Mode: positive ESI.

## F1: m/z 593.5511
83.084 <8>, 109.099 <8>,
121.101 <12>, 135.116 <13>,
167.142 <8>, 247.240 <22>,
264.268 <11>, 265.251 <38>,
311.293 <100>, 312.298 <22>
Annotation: Best ion formula, uncertain: C38H73O4+. The call may need more than this one scan. Observed at 7.6 min.
Fragment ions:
  311.293 = C20H39O2+
  265.251 = C18H33O+
  135.116 = C10H15+
  121.101 = C9H13+

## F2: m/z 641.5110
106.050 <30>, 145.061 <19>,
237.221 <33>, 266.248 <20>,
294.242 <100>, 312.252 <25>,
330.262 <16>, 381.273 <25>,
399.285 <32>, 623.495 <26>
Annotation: Likely formula C36H68N2O7 ([M+H]+, ion C36H69N2O7+). Class: Carboxylic acids and derivatives. Observed at 7.7 min.
Structure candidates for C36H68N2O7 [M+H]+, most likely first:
  Topostin D (D640), CCCCCCCCCCCCCC(CC(=O)NCC(=O)NC(CO)C(=O)O)OC(=O)CCCCCCCCCCCC(C)C, p=0.14
  CC(C)CCCCCCCCCCCC(=O)OC(CCCCCCCCCCC(C)C)CC(=O)NCC(=O)NC(CO)C(=O)O, p=0.14
  NAGlySer 15:0/16:0, CCCCCCCCCCCCCCC(=O)OC(CCCCCCCC)CCCCCCC(=O)NCC(=O)NC(CO)C(=O)O, p=0.04
  not listed, p=0.68
Fragment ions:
  399.285 = C21H39N2O5+
  381.273 = C21H37N2O4+
  330.262 = C18H36NO4+
  312.252 = C18H34NO3+
  294.242 = C18H32NO2+
  266.248 = C17H32NO+
  237.221 = C16H29O+
  106.050 = C3H8NO3+

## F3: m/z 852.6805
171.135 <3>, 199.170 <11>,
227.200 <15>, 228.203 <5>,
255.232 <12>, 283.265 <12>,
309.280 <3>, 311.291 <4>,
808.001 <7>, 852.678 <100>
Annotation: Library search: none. Formula: undetermined. Observed at 7.7 min.

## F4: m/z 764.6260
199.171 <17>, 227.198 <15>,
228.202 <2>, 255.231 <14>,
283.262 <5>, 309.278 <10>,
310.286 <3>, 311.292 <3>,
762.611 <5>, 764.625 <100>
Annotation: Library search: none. Formula: undetermined. Observed at 8.0 min.

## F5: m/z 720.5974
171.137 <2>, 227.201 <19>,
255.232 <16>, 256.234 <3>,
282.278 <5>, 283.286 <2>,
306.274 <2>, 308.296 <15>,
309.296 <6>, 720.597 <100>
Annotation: Best ion formula, uncertain: C40H82NO9+. Observed at 8.1 min.
Fragment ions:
  720.597 = C40H82NO9+ precursor
  282.278 = C18H36NO+
  255.232 = C16H31O2+
  227.201 = C14H27O2+
  171.137 = C10H19O2+

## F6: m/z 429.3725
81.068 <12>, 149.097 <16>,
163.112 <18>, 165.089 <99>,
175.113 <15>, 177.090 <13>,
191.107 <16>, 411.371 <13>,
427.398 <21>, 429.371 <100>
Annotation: The ion is C29H49O2+. Observed at 8.4 min.

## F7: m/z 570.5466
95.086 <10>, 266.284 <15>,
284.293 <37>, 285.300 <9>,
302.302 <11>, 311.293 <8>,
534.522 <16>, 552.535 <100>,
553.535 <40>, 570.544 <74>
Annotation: A weak lead: Cer 35:0;O3, C35H71NO4, [M+H]+. Observed at 8.4 min.
Fragment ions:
  570.544 = C35H72NO4+ precursor
  552.535 = C35H70NO3+ loss of H2O
  534.522 = C35H68NO2+ loss of 2 H2O
  311.293 = C20H39O2+
  284.293 = C18H38NO+
  266.284 = C18H36N+
  95.086 = C7H11+

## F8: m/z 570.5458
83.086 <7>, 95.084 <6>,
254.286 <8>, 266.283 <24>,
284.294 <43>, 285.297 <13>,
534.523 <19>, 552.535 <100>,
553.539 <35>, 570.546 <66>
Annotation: A weak lead: Cer 35:0;O3, C35H71NO4, [M+H]+. Observed at 8.4 min.
Fragment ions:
  570.546 = C35H72NO4+ precursor
  552.535 = C35H70NO3+ loss of H2O
  534.523 = C35H68NO2+ loss of 2 H2O
  284.294 = C18H38NO+
  266.283 = C18H36N+
  83.086 = C6H11+

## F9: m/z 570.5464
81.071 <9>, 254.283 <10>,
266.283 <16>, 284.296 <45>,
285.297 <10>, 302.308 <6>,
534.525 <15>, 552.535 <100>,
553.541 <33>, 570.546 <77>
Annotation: A weak lead: Cer 35:0;O3, C35H71NO4, [M+H]+. A better scan would help confirm this. Observed at 8.5 min.
Fragment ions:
  570.546 = C35H72NO4+ precursor
  552.535 = C35H70NO3+ loss of H2O
  534.525 = C35H68NO2+ loss of 2 H2O
  266.283 = C18H36N+
  254.283 = C17H36N+
  81.071 = C6H9+

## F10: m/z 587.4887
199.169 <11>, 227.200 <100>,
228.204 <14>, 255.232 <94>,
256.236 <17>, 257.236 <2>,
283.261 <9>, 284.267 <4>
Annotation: Best ion formula, uncertain: C34H67O7+. Observed at 8.5 min.
Fragment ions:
  283.261 = C18H35O2+
  255.232 = C16H31O2+
  227.200 = C14H27O2+
  199.169 = C12H23O2+

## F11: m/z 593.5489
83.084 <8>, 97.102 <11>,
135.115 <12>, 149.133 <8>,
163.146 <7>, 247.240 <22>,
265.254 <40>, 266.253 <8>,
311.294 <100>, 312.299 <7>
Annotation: The ion is C38H73O4+. Class: Fatty Acyls. A better scan would help confirm this. Observed at 8.6 min.
Fragment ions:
  311.294 = C20H39O2+
  149.133 = C11H17+
  83.084 = C6H11+

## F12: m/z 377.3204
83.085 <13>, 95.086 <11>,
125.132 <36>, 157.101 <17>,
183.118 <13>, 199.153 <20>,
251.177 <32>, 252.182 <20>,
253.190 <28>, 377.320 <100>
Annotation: Best ion formula, uncertain: C28H41+. A better scan would help confirm this. Observed at 8.6 min.

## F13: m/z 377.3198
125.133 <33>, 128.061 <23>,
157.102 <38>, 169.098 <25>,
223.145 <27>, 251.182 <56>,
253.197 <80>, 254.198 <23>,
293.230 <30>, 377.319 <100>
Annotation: The ion is C28H41+. A better scan would help confirm this. Some main peaks are unassigned, so the spectrum may be mixed. Observed at 8.6 min.

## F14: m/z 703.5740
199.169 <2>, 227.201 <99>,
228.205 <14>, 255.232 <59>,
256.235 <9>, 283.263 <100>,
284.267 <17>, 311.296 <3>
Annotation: [M+H]+ of C40H78O9; probably CCCCCCCCCCCCCCCC(=O)OCCOCCOCCOCCOCCOCCOC(=O)CCCCCCCCCCC or a near isomer. Observed at 8.6 min.
Fragment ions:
  283.263 = C18H35O2+
  255.232 = C16H31O2+
  227.201 = C14H27O2+

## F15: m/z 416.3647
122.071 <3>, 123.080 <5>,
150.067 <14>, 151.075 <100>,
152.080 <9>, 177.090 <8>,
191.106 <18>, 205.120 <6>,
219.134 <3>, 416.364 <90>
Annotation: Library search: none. Ranked ion formulas (unconfirmed): C24H51NO2P+ 0.08. Fragments with one fitting formula: 123.080 C8H11O+. Observed at 8.7 min.

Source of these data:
Organism or sample type: Homo sapiens
Instrument: maXis
Study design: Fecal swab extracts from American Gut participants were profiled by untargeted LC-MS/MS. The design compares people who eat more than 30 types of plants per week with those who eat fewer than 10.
Extract: 90% ethanol-water
Material: feces (swab extract)
Data set: AMG Veg 500 09222016
Tags: fecal, American Gut, plant eaters
